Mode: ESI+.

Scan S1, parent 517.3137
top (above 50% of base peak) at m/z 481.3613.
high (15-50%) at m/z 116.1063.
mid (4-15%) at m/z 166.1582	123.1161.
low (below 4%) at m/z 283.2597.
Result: Small ions: 166.1582 C11H20N+, 123.1161 C9H15+, 116.1063 C6H14NO+. tR 24.5 min.

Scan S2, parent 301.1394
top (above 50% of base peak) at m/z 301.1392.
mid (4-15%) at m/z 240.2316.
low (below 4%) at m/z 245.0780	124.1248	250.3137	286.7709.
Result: C16H22NaO4+; most likely C16H22O4 as [M+Na]+. No structure assigned. tR 52.2 min.

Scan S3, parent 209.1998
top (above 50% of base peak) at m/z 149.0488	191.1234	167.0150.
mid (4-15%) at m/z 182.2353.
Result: The ion is C13H25N2+. A better scan would help confirm this. Much of the strong signal is not assigned to this ion. tR 47.3 min.

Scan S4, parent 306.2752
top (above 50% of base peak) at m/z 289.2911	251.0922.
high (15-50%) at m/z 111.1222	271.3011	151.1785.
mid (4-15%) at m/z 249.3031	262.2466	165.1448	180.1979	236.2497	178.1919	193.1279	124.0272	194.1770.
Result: Ion formula probably C18H37NNaO+. Another ion of the same compound would help confirm this. Much of the strong signal is not assigned to this ion. tR 27.9 min.

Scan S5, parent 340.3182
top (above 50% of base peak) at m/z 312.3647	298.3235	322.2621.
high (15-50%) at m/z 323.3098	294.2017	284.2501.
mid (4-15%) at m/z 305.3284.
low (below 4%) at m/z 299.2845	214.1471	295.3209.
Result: The ion is C21H42NO2+. A better scan would help confirm this. tR 18.9 min.

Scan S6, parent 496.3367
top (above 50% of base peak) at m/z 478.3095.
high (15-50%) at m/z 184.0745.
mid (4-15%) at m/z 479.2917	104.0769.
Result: Ion formula probably C24H51NO7P+. tR 19.0 min.

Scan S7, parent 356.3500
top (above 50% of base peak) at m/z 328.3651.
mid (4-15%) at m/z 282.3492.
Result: The ion is C22H46NO2+. Much of the strong signal is not assigned to this ion. tR 53.8 min.

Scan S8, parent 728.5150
top (above 50% of base peak) at m/z 146.9811 [C2H5NaO4P+].
high (15-50%) at m/z 523.4695 [C33H63O4+]	545.4515.
mid (4-15%) at m/z 95.0848 [C7H11+]	441.2359 [C21H39NaO6P+]	109.1005 [C8H13+]	184.0726	211.2049 [C14H27O+].
low (below 4%) at m/z 413.2043.
Result: C38H76NNaO8P+; most likely C38H76NO8P as [M+Na]+. No structure assigned. Class: Glycerophospholipids. Confidence 0.90. tR 52.0 min.

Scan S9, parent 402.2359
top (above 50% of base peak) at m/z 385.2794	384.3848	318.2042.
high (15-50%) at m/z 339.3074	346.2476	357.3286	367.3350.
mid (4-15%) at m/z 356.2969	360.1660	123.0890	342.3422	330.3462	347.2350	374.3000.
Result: Unknown. tR 18.3 min.

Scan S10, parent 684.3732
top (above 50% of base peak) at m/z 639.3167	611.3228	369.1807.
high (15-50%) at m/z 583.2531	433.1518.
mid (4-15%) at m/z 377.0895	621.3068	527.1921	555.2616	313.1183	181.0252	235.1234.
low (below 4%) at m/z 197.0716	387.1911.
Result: Precursor loses C2H7N to 639.3167. Tentative formulas, best first: C35H60NO8P2+ 0.10. tR 21.3 min.

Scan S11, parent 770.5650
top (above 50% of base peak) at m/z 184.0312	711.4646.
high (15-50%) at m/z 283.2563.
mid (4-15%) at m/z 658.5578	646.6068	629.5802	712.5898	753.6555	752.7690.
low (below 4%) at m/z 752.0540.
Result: Ion formula probably C43H81NO8P+. tR 52.5 min.

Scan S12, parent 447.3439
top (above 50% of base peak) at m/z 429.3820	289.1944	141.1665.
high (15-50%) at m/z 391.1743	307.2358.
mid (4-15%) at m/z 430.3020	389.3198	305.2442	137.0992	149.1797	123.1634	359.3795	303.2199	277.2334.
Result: The ion is C28H47O4+. A better scan would help confirm this. Much of the strong signal is not assigned to this ion. tR 31.1 min.

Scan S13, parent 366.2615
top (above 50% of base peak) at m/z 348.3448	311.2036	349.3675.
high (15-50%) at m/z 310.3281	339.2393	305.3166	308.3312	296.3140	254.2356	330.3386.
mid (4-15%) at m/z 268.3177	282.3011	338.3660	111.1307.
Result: Ion formula probably C21H36NO4+. tR 43.8 min.

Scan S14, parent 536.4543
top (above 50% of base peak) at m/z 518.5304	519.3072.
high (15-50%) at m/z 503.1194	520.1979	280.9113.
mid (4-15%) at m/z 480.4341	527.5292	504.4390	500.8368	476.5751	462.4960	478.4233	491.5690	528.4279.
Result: Reads as siloxane background ion. A better scan would help confirm this. Confidence 0.93. tR 45.2 min.

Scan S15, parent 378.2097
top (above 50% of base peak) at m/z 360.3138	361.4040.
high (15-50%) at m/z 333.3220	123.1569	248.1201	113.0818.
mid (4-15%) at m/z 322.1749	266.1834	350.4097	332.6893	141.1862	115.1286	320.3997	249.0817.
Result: Small ions: 113.0818 C4H9N4+. tR 19.7 min.

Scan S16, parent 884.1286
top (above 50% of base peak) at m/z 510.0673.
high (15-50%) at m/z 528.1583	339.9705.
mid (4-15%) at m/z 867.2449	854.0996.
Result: Ion formula probably C25H41N7O20P3S+. Confidence 0.51. tR 22.5 min.
Ranked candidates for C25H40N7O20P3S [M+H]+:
0.20 malyl-CoA, CC(C)(COP(=O)(O)OP(=O)(O)OCC1OC(n2cnc3c(N)ncnc32)C(O)C1OP(=O)(O)O)C(O)C(=O)NCCC(=O)NCCSC(=O)CC(O)C(=O)O
0.80 none of these

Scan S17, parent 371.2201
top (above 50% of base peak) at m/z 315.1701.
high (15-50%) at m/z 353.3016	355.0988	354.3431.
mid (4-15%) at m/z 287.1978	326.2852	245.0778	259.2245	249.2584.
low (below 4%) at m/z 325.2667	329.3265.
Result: Ion formula probably C23H31O4+. A better scan would help confirm this. Much of the strong signal is not assigned to this ion. tR 21.3 min.

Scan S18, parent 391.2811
top (above 50% of base peak) at m/z 109.1006 [C8H13+]	123.1163 [C9H15+]	149.0228 [C8H5O3+]	151.1474 [C11H19+].
high (15-50%) at m/z 137.1320 [C10H17+]	97.1006 [C7H13+]	111.1162 [C8H15+]	97.0642 [C6H9O+]	125.0955 [C8H13O+]	95.0849 [C7H11+]	149.1317 [C11H17+]	373.3432	123.0800 [C8H11O+]	191.1784 [C14H23+].
Result: Ion formula probably C24H39O4+. Confidence 0.50. tR 23.1 min.

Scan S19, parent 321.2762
top (above 50% of base peak) at m/z 303.2661 [C21H35O+ (H2O lost)].
mid (4-15%) at m/z 237.2181	265.1618	304.2576	151.1822	209.2597	223.2495	195.1820	181.1130	219.1357	245.2688	275.3090	165.1987	207.2227.
Result: Ion formula probably C21H37O2+. Confidence 0.51. tR 19.2 min.
Ranked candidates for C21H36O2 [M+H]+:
0.11 11,17-Dimethyl-5alpha-androstane-11beta,17beta-diol, CC1(O)CC2(C)C(CCC2(C)O)C2CCC3CCCCC3(C)C21
0.89 none of these

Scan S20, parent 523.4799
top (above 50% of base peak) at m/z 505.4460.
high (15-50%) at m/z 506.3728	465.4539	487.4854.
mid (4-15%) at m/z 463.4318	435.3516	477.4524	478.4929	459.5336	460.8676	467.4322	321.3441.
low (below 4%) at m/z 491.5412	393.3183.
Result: Tentative formulas, best first: C32H63N2O3+ 0.12. tR 32.2 min.

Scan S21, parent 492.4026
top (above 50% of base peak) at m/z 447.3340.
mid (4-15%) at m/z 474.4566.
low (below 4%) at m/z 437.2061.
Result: Tentative formulas, best first: C30H54NO4+ 0.46. tR 51.6 min.

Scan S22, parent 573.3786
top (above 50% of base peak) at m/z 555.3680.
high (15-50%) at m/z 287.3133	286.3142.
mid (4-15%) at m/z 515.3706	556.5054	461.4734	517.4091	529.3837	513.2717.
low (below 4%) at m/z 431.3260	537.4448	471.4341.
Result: Precursor loses H2O to 555.3680. Tentative formulas, best first: C31H57O7S+ 0.12. tR 31.6 min.

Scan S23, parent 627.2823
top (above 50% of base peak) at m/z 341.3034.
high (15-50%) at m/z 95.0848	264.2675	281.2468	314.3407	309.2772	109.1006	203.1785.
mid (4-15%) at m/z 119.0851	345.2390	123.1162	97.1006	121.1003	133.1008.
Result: Small ions: 133.1008 C10H13+, 123.1162 C9H15+, 121.1003 C9H13+, 119.0851 C9H11+, 109.1006 C8H13+, 97.1006 C7H13+, 95.0848 C7H11+. tR 51.4 min.

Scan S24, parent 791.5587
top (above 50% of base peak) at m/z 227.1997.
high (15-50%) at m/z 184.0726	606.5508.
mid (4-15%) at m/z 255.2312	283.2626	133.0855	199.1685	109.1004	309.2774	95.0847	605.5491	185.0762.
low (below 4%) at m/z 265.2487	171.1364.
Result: Small ions: 133.0855 C6H13O3+, 109.1004 C8H13+, 95.0847 C7H11+. tR 50.9 min.

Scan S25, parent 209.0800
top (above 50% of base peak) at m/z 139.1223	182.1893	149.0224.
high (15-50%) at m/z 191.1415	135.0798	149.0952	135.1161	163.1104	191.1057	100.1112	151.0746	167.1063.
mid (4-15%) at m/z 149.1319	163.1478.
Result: Precursor loses C2H2O3 to 135.0798. Small ions: 149.0952 C10H13O+, 135.0798 C9H11O+. tR 17.5 min.

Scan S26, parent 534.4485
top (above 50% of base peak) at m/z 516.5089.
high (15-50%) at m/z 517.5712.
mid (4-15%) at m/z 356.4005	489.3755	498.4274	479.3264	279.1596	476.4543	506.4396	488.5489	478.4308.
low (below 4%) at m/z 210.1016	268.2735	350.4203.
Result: The ion is C33H60NO4+. A better scan would help confirm this. tR 54.0 min.

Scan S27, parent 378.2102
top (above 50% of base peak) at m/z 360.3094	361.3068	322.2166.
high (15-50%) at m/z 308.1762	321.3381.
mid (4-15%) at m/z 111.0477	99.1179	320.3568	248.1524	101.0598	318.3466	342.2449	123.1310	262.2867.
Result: Small ions: 101.0598 C5H9O2+. tR 30.4 min.

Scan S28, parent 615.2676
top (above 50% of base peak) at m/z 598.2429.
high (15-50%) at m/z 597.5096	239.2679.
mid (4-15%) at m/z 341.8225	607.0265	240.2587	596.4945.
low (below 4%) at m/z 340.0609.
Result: Precursor loses NH3 to 598.2429. Tentative formulas, best first: C23H43N4O15+ 0.44; C32H43N2O8S+ 0.09. tR 48.8 min.

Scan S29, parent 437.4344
top (above 50% of base peak) at m/z 437.4350 [C29H57O2+ precursor]	109.1005 [C8H13+]	123.1162 [C9H15+]	111.1162 [C8H15+]	151.1474 [C11H19+]	97.1005 [C7H13+].
high (15-50%) at m/z 137.1320 [C10H17+]	419.4234 [C29H55O+ (H2O lost)]	95.0847 [C7H11+]	125.1318 [C9H17+]	149.1318 [C11H17+]	381.1589	165.1630 [C12H21+]	191.1785 [C14H23+].
Result: C29H57O2+; most likely C29H56O2 as [M+H]+. No structure assigned. Confidence 0.83. tR 45.6 min.

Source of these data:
Organism: Homo sapiens
MS platform: LTQ Orbitrap Velos
Time: 48 h
Material: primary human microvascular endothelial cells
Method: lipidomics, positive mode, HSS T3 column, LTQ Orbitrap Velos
Extract: MPLEx chloroform phase (lipids)
Treatment: icMERS-CoV infection
Study: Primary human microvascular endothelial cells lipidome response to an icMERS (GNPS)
Tags: omics, lipidomics, MERS-CoV
